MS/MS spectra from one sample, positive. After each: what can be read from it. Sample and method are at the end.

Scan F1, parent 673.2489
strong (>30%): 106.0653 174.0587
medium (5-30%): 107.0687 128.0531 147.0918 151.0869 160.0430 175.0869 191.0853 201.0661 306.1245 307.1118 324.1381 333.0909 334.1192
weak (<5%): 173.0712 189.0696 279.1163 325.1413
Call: [M+H]+ of C31H40N6O7S2; a weak lead is CC1(C)SC(CNC(=O)C(NC(=O)C(NC(=O)C(N)c2ccccc2)C2NC(C(=O)O)C(C)(C)S2)c2ccccc2)NC1C(=O)O or something close to it. Elutes at 3.0 min.
Ranked candidates for C31H40N6O7S2 [M+H]+: CC1(C)SC(CNC(=O)C(NC(=O)C(NC(=O)C(N)c2ccccc2)C2NC(C(=O)O)C(C)(C)S2)c2ccccc2)NC1C(=O)O, p=0.41; not listed, p=0.59

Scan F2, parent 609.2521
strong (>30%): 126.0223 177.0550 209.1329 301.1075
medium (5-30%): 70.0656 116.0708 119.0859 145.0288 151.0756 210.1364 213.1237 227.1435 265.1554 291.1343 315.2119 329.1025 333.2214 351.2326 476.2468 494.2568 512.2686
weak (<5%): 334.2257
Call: Ion C26H45N2O10S2+, likely [M+NH4]+ of C26H41NO10S2; structure open. A better scan would help confirm this. Elutes at 3.0 min.

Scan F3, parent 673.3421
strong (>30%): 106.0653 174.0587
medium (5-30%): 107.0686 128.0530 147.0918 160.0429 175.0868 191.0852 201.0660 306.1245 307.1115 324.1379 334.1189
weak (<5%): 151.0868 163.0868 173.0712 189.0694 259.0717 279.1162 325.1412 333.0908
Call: Ion formula probably C32H50N4NaO10+. This ion alone may not settle the call. Elutes at 3.0 min.

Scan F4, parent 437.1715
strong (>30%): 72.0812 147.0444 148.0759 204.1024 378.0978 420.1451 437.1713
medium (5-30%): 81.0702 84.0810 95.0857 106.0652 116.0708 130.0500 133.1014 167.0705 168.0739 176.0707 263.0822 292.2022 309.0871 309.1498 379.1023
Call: Losses from the precursor: NH3 to 420.1451, C3H9N to 378.0978. Ion formula probably C24H25N2O6+. A better scan would help confirm this. Elutes at 3.0 min.

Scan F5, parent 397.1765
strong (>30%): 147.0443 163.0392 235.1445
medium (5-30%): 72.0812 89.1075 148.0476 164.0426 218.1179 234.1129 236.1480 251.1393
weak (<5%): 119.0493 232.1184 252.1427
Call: Main product ions: 251.1393 C13H19N2O3+, 235.1445 C13H19N2O2+, 218.1179 C13H16NO2+, 163.0392 C9H7O3+, 147.0443 C9H7O2+, 89.1075 C4H13N2+. [M+H]+ of C22H24N2O5, probably O=C(C=Cc1ccc(O)cc1)NCCCCNC(=O)C=Cc1ccc(O)c(O)c1. Class: Cinnamic acids and derivatives. Elutes at 3.0 min.
Ranked candidates for C22H24N2O5 [M+H]+: O=C(C=Cc1ccc(O)cc1)NCCCCNC(=O)C=Cc1ccc(O)c(O)c1, p=0.75; not listed, p=0.25

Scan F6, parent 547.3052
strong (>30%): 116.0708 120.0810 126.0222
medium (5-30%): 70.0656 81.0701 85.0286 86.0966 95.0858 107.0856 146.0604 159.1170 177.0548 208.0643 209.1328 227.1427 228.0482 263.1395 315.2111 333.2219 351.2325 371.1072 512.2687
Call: Ion formula probably C26H47N2O8S+. Elutes at 3.0 min.
Ranked candidates for C26H43NO8S [M+NH4]+: CC(C=CC(=O)NCCS(=O)(=O)O)C1CCC2C3C(O)C(O)C4CC(O)CCC4(C)C3CC(O)C12C, p=0.14; not listed, p=0.86

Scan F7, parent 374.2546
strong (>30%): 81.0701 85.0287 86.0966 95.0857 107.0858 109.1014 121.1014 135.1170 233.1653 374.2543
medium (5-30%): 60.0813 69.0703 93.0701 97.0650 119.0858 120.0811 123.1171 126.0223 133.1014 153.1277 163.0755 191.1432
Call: Ion C19H36NO6+, likely [M+H]+ of C19H35NO6; structure open. A better scan would help confirm this. Elutes at 3.0 min.

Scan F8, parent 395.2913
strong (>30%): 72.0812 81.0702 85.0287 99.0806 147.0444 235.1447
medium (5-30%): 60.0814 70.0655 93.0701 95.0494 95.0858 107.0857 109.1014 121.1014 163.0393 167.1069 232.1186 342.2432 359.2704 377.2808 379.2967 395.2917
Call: Losses from the precursor: H2O to 377.2808, 2 H2O to 359.2704. Fragments: 147.0444 C9H7O2+, 85.0287 C4H5O2+, 81.0702 C6H9+, 72.0812 C4H10N+. Ion C22H39N2O4+, likely [M+H]+ of C22H38N2O4; structure open. Elutes at 3.0 min.

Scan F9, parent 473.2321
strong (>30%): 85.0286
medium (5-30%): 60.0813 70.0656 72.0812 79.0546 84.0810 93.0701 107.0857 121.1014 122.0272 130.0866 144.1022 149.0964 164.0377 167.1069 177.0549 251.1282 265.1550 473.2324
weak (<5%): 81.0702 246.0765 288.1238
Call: Ion formula probably C22H37N2O7S+. Elutes at 3.0 min.
Ranked candidates for C22H36N2O7S [M+H]+: CCC=CCC=CC(CC(=O)OC(CC(=O)[O-])C[N+](C)(C)C)SCC(NC(C)=O)C(=O)O (in silico), p=0.13; not listed, p=0.87

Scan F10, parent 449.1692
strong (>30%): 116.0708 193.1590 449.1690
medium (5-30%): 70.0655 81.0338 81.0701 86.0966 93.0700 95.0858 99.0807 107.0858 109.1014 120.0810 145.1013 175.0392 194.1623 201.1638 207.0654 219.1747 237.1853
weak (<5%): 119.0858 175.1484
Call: Fragments with one fitting formula: 120.0810 C8H10N+, 116.0708 C5H10NO2+, 81.0338 C5H5O+. Formula candidates: C23H26N2NaO6+ (score 0.16, explains 96%); C19H30ClN2O8+ (score 0.10, explains 96%). Elutes at 3.0 min.

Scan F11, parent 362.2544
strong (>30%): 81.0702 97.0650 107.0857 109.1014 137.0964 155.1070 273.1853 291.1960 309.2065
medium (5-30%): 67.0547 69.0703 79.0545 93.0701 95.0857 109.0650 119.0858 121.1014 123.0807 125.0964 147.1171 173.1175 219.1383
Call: Peaks explained: 291.1960 C18H27O3+, 97.0650 C6H9O+, 81.0702 C6H9+. [M+NH4]+ of C18H32O6; a weak lead is delta14-9-PhytoF, CCC(O)C=CC(O)C1CC(O)C(CCCCCCCC(=O)O)O1 or something close to it. Elutes at 3.0 min.
Ranked candidates for C18H32O6 [M+NH4]+: delta14-10-PhytoF, CCC(O)C=CC1OC(C(O)CCCCCCCC(=O)O)CC1O, p=0.13; delta14-9-PhytoF, CCC(O)C=CC(O)C1CC(O)C(CCCCCCCC(=O)O)O1, p=0.09; delta10-13-PhytoF, CCC1OC(C(O)C=CC(O)CCCCCCCC(=O)O)CC1O, p=0.04; FA 18:2+4O, CCC(O)C1CC(O)C(C=CC(O)CCCCCCCC(=O)O)O1, p=0.04; not listed, p=0.70

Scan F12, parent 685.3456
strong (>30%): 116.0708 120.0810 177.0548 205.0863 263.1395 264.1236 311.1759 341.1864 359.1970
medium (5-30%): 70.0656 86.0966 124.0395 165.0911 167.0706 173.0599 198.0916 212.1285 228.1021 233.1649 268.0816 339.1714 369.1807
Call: Peaks explained: 311.1759 C19H23N2O2+, 116.0708 C5H10NO2+. Ion formula probably C35H49N4O10+. Elutes at 3.1 min.

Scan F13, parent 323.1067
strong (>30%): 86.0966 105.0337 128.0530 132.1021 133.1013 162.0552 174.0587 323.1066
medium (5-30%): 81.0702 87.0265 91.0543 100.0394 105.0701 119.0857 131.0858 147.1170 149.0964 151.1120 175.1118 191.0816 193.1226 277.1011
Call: Losses from the precursor: CH2O2 to 277.1011. Formula candidates: C15H19N2O4S+ (score 0.94, explains 100%). Top candidate: [M+H]+ of C15H18N2O4S. Assuming C15H19N2O4S+: fragments: 128.0530 C6H10NS+, 105.0337 C7H5O+. Elutes at 3.1 min.

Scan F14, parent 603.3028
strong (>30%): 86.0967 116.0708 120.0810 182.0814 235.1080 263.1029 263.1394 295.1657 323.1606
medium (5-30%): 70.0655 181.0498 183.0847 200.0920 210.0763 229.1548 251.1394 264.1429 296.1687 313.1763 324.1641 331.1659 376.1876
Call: Peaks explained: 182.0814 C9H12NO3+, 116.0708 C5H10NO2+. Ion C30H43N4O9+, likely [M+H]+ of C30H42N4O9; structure open. Elutes at 3.1 min.

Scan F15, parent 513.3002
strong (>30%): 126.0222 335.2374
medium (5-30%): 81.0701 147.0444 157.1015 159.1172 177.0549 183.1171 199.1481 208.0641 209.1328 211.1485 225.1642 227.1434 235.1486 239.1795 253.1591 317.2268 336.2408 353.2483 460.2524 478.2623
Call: Ion formula probably C26H45N2O6S+. This ion alone may not settle the call. Elutes at 3.1 min.

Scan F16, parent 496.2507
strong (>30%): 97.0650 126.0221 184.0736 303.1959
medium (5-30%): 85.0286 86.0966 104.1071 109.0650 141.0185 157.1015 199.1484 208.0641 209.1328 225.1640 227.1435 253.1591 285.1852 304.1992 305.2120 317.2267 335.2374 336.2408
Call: Fragments with one fitting formula: 141.0185 C6H5O4+, 104.1071 C5H14NO+, 97.0650 C6H9O+. Elutes at 3.1 min.

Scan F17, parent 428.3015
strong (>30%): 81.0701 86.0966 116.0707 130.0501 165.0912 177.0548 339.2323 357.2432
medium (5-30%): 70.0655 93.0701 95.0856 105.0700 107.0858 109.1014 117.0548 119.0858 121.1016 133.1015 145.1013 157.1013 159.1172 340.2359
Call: Ion formula probably C23H42NO6+. A better scan would help confirm this. Elutes at 3.1 min.

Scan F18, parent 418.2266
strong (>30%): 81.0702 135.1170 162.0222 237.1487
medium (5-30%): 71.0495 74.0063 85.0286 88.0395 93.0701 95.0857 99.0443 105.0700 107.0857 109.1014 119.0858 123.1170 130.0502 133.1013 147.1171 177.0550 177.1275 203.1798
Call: Assigned ions: 162.0222 C5H8NO3S+, 135.1170 C10H15+, 81.0702 C6H9+. Ion C20H36NO6S+, likely [M+H]+ of C20H35NO6S; structure open. Elutes at 3.1 min.
Ranked candidates for C20H35NO6S [M+H]+: CC(=O)NC(CS(=O)CC=C(C)CCC=C(C)CCC(O)C(C)(C)O)C(=O)O (in silico), p=0.15; not listed, p=0.85

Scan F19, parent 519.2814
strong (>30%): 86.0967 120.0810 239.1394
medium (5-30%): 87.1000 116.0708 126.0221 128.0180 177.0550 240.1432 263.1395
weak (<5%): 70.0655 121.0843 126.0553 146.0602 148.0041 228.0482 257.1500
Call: Main product ions: 239.1394 C12H19N2O3+, 120.0810 C8H10N+, 86.0967 C5H12N+. Ion formula probably C26H39N4O7+. Elutes at 3.1 min.

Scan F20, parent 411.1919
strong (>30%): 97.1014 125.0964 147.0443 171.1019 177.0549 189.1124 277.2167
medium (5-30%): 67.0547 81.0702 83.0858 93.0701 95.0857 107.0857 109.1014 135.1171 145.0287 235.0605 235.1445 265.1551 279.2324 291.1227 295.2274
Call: Main product ions: 177.0549 C10H9O3+, 125.0964 C8H13O+. Ion C23H27N2O5+, likely [M+H]+ of C23H26N2O5; structure open. Elutes at 3.1 min.
Ranked candidates for C23H26N2O5 [M+H]+: COc1cc(C=CC(=O)NCCCCNC(=O)C=Cc2ccc(O)cc2)ccc1O, p=0.35; Coumaroyl feruloylputrescine, COc1cc(C=CC(=O)N(CCCCN)C(=O)C=Cc2ccc(O)cc2)ccc1O, p=0.08; not listed, p=0.57

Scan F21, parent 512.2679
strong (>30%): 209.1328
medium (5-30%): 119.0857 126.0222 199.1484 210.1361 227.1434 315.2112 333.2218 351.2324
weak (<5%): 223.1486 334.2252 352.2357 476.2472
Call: Main product ions: 351.2324 C24H31O2+, 333.2218 C24H29O+, 209.1328 C16H17+, 126.0222 C2H8NO3S+. Ion C26H42NO7S+, likely [M+H]+ of C26H41NO7S; structure open. Elutes at 3.2 min.
Ranked candidates for C26H41NO7S [M+H]+: CC(CCC(=O)NCCS(=O)(=O)O)C1CCC2C3C(O)CC4=CC(=O)CCC4(C)C3CC(O)C12C (in silico), p=0.11; not listed, p=0.89

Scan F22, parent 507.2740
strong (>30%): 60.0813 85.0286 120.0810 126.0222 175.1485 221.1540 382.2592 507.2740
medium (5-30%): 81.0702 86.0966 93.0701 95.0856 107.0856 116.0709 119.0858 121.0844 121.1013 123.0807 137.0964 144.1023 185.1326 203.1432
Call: Fragment formulas: 126.0222 C2H8NO3S+, 120.0810 C8H10N+, 85.0286 C4H5O2+, 60.0813 C3H10N+. Ion C23H43N2O8S+, likely [M+H]+ of C23H42N2O8S; structure open. Elutes at 3.2 min.
Ranked candidates for C23H42N2O8S [M+H]+: C[N+](C)(C)CC(CC(=O)[O-])OC(=O)CCCCCCCC=CCCCC(=O)NCCS(=O)(=O)O (in silico), p=0.11; not listed, p=0.89

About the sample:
Species: Mus musculus
Acquired on: Q Exactive
Sample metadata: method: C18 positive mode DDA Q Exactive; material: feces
Study: Maternal Infant Mouse Antibiotics
